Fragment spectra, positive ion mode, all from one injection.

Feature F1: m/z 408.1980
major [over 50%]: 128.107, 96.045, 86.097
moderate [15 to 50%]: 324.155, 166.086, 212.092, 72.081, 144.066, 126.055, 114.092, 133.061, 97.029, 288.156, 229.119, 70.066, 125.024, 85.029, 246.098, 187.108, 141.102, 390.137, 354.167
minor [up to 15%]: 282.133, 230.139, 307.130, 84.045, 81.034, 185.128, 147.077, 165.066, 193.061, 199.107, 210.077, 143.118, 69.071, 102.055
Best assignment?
Tentative composition C16H30N3O9+. Estimated probability 0.53. It comes off at 0.4 min.
Peak formulas, by exact mass: 69.071 = C5H9+; 70.066 = C4H8N+; 72.081 = C4H10N+; 81.034 = C5H5O+; 84.045 = C4H6NO+; 85.029 = C4H5O2+; 86.097 = C5H12N+; 96.045 = C5H6NO+; 97.029 = C5H5O2+; 102.055 = C4H8NO2+; 114.092 = C6H12NO+; 125.024 = C6H5O3+; 126.055 = C6H8NO2+; 128.107 = C7H14NO+; 133.061 = C4H9N2O3+; 141.102 = C7H13N2O+; 143.118 = C7H15N2O+; 144.066 = C6H10NO3+; 147.077 = C5H11N2O3+; 165.066 = C8H9N2O2+; 166.086 = C9H12NO2+; 185.128 = C9H17N2O2+; 187.108 = C8H15N2O3+; 193.061 = C9H9N2O3+; 210.077 = C10H12NO4+ loss of C6H18N2O5; 212.092 = C10H14NO4+ loss of C6H16N2O5; 229.119 = C10H17N2O4+ loss of C6H13NO5; 230.139 = C11H20NO4+ loss of C5H10N2O5; 246.098 = C10H16NO6+ loss of C6H14N2O3; 288.156 = C12H22N3O5+ loss of C4H8O4; 307.130 = C15H19N2O5+ loss of CH11NO4; 324.155 = C15H22N3O5+ loss of CH8O4; 354.167 = C16H24N3O6+ loss of 3 H2O
Chance of each structure: CCC(C)C(NCC1(O)OCC(O)C(O)C1O)C(=O)NC(CC(N)=O)C(=O)O as [M+H]+ (15%); CC(=O)NC1C(OCCN)OC(COC(C)=O)C(OC(C)=O)C1OC(C)=O as [M+NH4]+ (5%); none of these (80%)

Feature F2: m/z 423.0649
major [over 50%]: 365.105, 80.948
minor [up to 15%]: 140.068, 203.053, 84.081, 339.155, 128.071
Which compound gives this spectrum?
Reads as metal adduct ion. Estimated probability 0.55. It comes off at 0.3 min.

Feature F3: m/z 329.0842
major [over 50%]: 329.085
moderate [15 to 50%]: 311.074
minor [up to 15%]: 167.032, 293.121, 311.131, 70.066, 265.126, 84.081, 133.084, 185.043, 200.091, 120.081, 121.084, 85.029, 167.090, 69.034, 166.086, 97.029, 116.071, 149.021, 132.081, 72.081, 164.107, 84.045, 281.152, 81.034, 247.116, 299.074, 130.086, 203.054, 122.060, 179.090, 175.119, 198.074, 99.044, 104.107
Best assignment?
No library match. No confident formula. Neutral losses: H2O to 311.074, C6H10O5 to 167.032. By mass alone: 120.081 C8H10N+, 116.071 C5H10NO2+, 97.029 C5H5O2+, 85.029 C4H5O2+, 84.081 C5H10N+, 72.081 C4H10N+, 70.066 C4H8N+, 69.034 C4H5O+. Commonly read as 70.066 (proline immonium), though other structures fit. It comes off at 0.3 min.

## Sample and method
The study covers: Botrytis cinerea, Bacillus subtilis
Mass spectrometer: Q Exactive HF
Sample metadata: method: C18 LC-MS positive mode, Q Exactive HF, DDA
Project: Botrytis-Bacillus - Interaction
